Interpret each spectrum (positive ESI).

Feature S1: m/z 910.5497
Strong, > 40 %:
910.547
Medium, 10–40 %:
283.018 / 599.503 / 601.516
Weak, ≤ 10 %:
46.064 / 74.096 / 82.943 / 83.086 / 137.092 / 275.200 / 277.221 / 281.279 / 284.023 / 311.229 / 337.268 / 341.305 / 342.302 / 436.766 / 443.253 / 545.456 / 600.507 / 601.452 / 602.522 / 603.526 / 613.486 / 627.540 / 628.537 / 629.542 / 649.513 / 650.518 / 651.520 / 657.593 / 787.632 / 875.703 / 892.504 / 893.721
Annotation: Small ions: 83.086 C6H11+, 74.096 C4H12N+.

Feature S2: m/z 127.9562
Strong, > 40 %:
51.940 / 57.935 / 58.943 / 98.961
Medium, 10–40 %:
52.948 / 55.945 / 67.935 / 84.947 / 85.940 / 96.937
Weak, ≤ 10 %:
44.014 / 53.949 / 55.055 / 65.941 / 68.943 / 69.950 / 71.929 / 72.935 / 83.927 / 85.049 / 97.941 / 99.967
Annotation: Reads as inorganic or metal-containing ion. (p = 0.80).

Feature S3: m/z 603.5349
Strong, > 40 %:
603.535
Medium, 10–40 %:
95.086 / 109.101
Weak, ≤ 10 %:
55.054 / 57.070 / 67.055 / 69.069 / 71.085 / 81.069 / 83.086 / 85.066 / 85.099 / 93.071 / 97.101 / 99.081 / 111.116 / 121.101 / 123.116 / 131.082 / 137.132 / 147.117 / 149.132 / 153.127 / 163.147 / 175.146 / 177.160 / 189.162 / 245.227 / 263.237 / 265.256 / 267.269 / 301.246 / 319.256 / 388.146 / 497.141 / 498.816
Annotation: Ion C39H71O4+, likely [M+H-H2O]+ of C39H72O5; structure open. (p = 0.85).
Peak assignments: 603.535 C39H71O4+ (precursor); 267.269 C18H35O+; 263.237 C18H31O+; 163.147 C12H19+; 153.127 C10H17O+; 149.132 C11H17+; 147.117 C11H15+; 137.132 C10H17+; 123.116 C9H15+; 121.101 C9H13+; 111.116 C8H15+; 109.101 C8H13+; 99.081 C6H11O+; 97.101 C7H13+; 95.086 C7H11+; 81.069 C6H9+; 71.085 C5H11+; 69.069 C5H9+; 67.055 C5H7+; 57.070 C4H9+; 55.054 C4H7+

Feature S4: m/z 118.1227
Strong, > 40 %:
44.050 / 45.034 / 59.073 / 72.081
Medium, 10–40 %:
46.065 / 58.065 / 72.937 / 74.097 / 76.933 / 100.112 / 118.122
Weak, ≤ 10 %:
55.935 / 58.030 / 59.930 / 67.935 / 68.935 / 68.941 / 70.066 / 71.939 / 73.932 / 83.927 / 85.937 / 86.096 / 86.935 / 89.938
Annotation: Likely N,N-Diethylethanolamine, CCN(CC)CCO (C6H15NO, [M+H]+). (p = 0.78).
Possible structures for C6H15NO [M+H]+ (probability): N,N-Diethylethanolamine, CCN(CC)CCO (0.78); something else (0.22)
Peak assignments: 118.122 C6H16NO+ (precursor); 100.112 C6H14N+ (H2O lost); 74.097 C4H12N+ (C2H4O lost); 72.081 C4H10N+ (C2H6O lost); 58.065 C3H8N+ (C3H8O lost); 46.065 C2H8N+ (C4H8O lost); 45.034 C2H5O+ (C4H11N lost); 44.050 C2H6N+ (C4H10O lost)

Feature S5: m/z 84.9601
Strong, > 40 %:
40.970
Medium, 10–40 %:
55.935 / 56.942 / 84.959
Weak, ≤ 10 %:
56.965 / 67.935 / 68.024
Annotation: Reads as inorganic or metal-containing ion. (p = 0.80).

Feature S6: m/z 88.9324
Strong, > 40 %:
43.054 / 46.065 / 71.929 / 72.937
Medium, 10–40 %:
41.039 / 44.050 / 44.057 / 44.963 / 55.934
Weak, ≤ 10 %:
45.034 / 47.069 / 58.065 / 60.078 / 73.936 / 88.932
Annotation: Reads as iron adduct ion (FeHO2+). (p = 0.97).

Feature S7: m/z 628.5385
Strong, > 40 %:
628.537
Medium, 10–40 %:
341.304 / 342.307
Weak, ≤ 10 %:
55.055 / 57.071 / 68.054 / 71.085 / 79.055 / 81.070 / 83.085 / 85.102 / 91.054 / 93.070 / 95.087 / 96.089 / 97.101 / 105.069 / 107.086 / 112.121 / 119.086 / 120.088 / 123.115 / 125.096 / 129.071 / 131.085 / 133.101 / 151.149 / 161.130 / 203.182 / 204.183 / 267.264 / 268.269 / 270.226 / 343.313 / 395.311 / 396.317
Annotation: Small ions: 133.101 C10H13+, 131.085 C10H11+, 125.096 C8H13O+, 97.101 C7H13+, 93.070 C7H9+, 91.054 C7H7+, 85.102 C6H13+, 83.085 C6H11+, 81.070 C6H9+, 79.055 C6H7+. Commonly read as 91.054 (benzyl or tropylium), though other structures fit.

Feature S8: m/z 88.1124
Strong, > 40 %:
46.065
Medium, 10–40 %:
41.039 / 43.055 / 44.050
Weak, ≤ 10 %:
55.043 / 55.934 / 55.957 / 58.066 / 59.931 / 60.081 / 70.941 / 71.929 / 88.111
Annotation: Ion C5H14N+, likely [M+H]+ of C5H13N; structure open. Likely class: Organonitrogen compounds. (p = 0.89).
Possible structures for C5H13N [M+H]+ (probability): N-ethylpropan-1-amine, CCCNCC (0.16); N,N-dimethylpropan-1-amine, CCCN(C)C (0.08); N-ethylpropan-2-amine, CCNC(C)C (0.04); methanidyl-methyl-propan-2-ylazanium, [CH2-][NH+](C)C(C)C (0.03); something else (0.69)
Peak assignments: 88.111 C5H14N+ (precursor); 58.066 C3H8N+ (C2H6 lost); 46.065 C2H8N+ (C3H6 lost); 44.050 C2H6N+ (C3H8 lost); 43.055 C3H7+ (C2H7N lost); 41.039 C3H5+ (C2H9N lost)

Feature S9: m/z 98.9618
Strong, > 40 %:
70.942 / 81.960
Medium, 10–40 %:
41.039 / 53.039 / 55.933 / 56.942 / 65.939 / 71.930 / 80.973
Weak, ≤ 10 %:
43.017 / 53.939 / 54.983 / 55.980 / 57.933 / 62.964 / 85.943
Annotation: Reads as inorganic or metal-containing ion. (p = 0.80).

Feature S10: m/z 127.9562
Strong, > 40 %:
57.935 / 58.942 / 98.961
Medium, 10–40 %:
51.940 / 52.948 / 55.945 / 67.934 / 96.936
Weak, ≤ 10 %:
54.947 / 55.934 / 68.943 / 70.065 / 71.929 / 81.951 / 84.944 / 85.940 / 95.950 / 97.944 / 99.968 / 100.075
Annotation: Reads as inorganic or metal-containing ion. (p = 0.80).

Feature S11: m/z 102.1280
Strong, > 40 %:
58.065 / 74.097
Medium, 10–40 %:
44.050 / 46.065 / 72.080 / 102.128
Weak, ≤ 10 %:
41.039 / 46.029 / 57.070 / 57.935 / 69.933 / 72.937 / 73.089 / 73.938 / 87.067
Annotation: Likely Triethylamine, CCN(CC)CC (C6H15N, [M+H]+). Likely class: Organonitrogen compounds. (p = 0.80).
Possible structures for C6H15N [M+H]+ (probability): Triethylamine, CCN(CC)CC (0.80); something else (0.20)
Peak assignments: 102.128 C6H16N+ (precursor); 74.097 C4H12N+ (C2H4 lost); 72.080 C4H10N+ (C2H6 lost); 58.065 C3H8N+ (C3H8 lost); 57.070 C4H9+ (C2H7N lost); 46.065 C2H8N+ (C4H8 lost); 44.050 C2H6N+ (C4H10 lost)

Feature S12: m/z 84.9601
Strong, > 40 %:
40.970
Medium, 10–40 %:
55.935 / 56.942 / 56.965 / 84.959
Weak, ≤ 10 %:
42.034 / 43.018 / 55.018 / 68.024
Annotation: Reads as inorganic or metal-containing ion. (p = 0.80).

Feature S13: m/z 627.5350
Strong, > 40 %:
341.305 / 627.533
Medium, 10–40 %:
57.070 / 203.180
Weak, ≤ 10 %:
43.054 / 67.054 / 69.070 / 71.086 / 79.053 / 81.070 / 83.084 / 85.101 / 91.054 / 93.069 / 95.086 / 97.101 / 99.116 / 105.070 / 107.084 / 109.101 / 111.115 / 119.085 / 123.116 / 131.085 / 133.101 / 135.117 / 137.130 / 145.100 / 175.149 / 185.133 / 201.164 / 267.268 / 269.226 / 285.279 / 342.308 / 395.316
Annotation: Best ion formula, uncertain: C41H71O4+. (p = 0.52).
Peak assignments: 627.533 C41H71O4+ (precursor); 341.305 C21H41O3+; 269.226 C20H29+; 267.268 C18H35O+; 203.180 C15H23+; 133.101 C10H13+; 123.116 C9H15+; 119.085 C9H11+; 109.101 C8H13+; 105.070 C8H9+; 97.101 C7H13+; 95.086 C7H11+; 93.069 C7H9+; 91.054 C7H7+; 85.101 C6H13+; 83.084 C6H11+; 81.070 C6H9+; 71.086 C5H11+; 69.070 C5H9+; 67.054 C5H7+; 57.070 C4H9+; 43.054 C3H7+

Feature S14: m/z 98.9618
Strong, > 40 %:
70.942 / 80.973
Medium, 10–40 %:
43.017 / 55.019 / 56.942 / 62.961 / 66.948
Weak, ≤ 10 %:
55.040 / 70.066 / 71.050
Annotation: Reads as inorganic or metal-containing ion. (p = 0.80).

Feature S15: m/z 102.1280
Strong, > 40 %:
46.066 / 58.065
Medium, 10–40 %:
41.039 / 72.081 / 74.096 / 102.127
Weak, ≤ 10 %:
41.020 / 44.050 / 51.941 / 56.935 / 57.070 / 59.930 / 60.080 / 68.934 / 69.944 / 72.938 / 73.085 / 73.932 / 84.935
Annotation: Likely Triethylamine, CCN(CC)CC (C6H15N, [M+H]+). Likely class: Organonitrogen compounds. (p = 0.80).
Possible structures for C6H15N [M+H]+ (probability): Triethylamine, CCN(CC)CC (0.80); something else (0.20)
Peak assignments: 102.127 C6H16N+ (precursor); 74.096 C4H12N+ (C2H4 lost); 72.081 C4H10N+ (C2H6 lost); 58.065 C3H8N+ (C3H8 lost); 57.070 C4H9+ (C2H7N lost); 46.066 C2H8N+ (C4H8 lost); 44.050 C2H6N+ (C4H10 lost); 41.039 C3H5+ (C3H11N lost)

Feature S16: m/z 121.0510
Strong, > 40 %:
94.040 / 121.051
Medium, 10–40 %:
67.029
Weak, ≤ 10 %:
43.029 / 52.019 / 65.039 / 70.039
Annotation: Likely Purine, c1ncc2nc[nH]c2n1 (C5H4N4, [M+H]+). (p = 0.86).
Possible structures for C5H4N4 [M+H]+ (probability): Purine, c1ncc2nc[nH]c2n1 (0.86); something else (0.14)
Peak assignments: 121.051 C5H5N4+ (precursor); 94.040 C4H4N3+ (HCN lost); 67.029 C3H3N2+ (C2H2N2 lost); 52.019 C3H2N+ (C2H3N3 lost)

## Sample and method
Sample origin: Homo sapiens
Mass spectrometer: 6545 Q-TOF LC/MS
Sample metadata: dose: 15 uL injection
Dataset: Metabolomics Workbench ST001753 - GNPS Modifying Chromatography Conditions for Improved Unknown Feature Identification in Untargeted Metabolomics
